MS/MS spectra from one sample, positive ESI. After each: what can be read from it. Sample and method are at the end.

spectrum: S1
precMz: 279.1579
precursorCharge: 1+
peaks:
  - [95.085, 8.5, "C7H11+ (loss of C9H12O4)"]
  - [109.101, 4.7, "C8H13+ (loss of C8H10O4)"]
  - [123.117, 7.2, "C9H15+ (loss of C7H8O4)"]
  - [137.132, 4.9, "C10H17+ (loss of C6H6O4)"]
  - [149.023, 100.0, "C8H5O3+ (loss of C8H18O)"]
  - [261.220, 3.8]
Result: Ion C16H23O4+, likely [M+H]+ of C16H22O4; structure open. (p = 0.97). RT 654 s.
Structure candidates for C16H22O4 [M+H]+, most likely first: Dibutyl phthalate, CCCCOC(=O)c1ccccc1C(=O)OCCCC 30% | Diisobutyl phthalate, CC(C)COC(=O)c1ccccc1C(=O)OCC(C)C 10% | MEHP, CCCCC(CC)COC(=O)c1ccccc1C(=O)O 4% | something else 56%

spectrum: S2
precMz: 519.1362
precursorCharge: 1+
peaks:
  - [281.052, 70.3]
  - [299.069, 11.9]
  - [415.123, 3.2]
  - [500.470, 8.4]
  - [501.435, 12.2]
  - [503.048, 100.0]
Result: Reads as siloxane background ion. A better scan would help confirm this. (p = 0.93). RT 662 s.

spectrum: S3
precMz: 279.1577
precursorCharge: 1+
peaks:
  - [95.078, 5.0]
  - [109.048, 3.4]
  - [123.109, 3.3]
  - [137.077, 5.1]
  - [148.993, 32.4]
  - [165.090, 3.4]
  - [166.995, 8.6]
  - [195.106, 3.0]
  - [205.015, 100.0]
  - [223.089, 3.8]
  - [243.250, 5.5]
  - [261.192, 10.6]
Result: Composition C16H23O4+; not identified further. A better scan would help confirm this. Some main peaks are unassigned, so the spectrum may be mixed. RT 698 s.

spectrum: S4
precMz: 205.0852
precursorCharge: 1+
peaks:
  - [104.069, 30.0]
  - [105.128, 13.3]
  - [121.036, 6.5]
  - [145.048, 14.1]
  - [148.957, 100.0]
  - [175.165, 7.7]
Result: Best ion formula, uncertain: C12H13O3+. A better scan would help confirm this. Some main peaks are unassigned, so the spectrum may be mixed. RT 674 s.

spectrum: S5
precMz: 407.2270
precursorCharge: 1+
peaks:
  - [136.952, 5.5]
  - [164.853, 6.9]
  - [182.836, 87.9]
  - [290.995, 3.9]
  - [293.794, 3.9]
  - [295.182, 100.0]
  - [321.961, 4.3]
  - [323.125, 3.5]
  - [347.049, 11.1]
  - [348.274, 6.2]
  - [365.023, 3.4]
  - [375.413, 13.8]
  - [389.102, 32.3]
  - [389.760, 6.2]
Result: Best ion formula, uncertain: C20H39O4S2+. A better scan would help confirm this. Some main peaks are unassigned, so the spectrum may be mixed. RT 680 s.

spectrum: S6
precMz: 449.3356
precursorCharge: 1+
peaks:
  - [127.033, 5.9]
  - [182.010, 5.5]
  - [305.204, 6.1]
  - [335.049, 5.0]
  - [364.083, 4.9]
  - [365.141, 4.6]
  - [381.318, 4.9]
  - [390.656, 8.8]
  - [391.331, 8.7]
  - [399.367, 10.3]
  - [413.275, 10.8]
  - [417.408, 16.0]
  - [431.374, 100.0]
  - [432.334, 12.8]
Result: Best ion formula, uncertain: C26H45N2O4+. A better scan would help confirm this. Some main peaks are unassigned, so the spectrum may be mixed. RT 669 s.

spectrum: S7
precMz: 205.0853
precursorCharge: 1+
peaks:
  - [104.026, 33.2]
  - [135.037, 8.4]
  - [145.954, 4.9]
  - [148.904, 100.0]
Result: Best ion formula, uncertain: C12H13O3+. A better scan would help confirm this. Some main peaks are unassigned, so the spectrum may be mixed. RT 643 s.

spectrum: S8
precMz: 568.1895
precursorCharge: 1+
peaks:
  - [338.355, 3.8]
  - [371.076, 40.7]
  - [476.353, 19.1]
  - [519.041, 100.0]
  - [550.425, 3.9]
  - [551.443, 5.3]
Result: Reads as siloxane background ion. A better scan would help confirm this. (p = 0.93). RT 665 s.

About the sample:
Organism or sample type: Homo sapiens
MS platform: LTQ Velos ETD
Preparation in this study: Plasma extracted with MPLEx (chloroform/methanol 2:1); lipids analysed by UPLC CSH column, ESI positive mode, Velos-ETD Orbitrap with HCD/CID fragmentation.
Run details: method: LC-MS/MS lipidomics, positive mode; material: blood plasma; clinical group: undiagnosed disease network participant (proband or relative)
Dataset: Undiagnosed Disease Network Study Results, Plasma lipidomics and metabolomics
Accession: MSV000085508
